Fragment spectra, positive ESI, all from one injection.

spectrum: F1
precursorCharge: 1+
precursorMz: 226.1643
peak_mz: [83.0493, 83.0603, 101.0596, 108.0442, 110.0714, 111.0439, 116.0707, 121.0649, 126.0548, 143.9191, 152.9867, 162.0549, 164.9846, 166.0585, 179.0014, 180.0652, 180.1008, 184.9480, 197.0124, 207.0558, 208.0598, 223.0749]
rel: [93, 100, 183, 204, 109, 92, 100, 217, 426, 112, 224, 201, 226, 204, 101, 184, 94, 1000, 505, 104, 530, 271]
Low-mass fragments fit 83.0603 C4H7N2+. No confident formula. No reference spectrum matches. RT 1.6 min.

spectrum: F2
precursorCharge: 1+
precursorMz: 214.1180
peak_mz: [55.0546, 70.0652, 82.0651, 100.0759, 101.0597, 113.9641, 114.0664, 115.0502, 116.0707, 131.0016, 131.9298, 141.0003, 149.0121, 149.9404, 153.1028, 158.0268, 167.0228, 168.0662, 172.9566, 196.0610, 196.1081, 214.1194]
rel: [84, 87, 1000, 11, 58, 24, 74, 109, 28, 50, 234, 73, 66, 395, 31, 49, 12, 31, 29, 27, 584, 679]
annotation: ["C4H7+", "C4H8N+", "C5H8N+", null, "C5H9O2+", null, "C4H8N3O+", "C4H7N2O2+ (C5H9NO lost)", null, null, null, null, null, null, null, null, null, null, null, null, "C9H14N3O2+ (H2O lost)", "C9H16N3O3+ (precursor)"]
Best ion formula, uncertain: C9H16N3O3+. (p = 0.66). RT 1.6 min.

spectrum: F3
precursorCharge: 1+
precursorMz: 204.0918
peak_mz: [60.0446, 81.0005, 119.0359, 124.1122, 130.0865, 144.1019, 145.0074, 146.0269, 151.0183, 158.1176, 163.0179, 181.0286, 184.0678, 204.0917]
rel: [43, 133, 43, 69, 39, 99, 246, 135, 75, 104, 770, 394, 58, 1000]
Low-mass fragments fit 158.1176 C8H16NO2+, 144.1019 C7H14NO2+, 130.0865 C6H12NO2+, 124.1122 C8H14N+, 60.0446 C2H6NO+. No confident formula. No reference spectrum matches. RT 1.6 min.

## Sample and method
Organism: Pan troglodytes
Mass spectrometer: Q Exactive
Method: LC-MS/MS, Q Exactive, DDA
Extract: 50% methanol
Material: feces
Project: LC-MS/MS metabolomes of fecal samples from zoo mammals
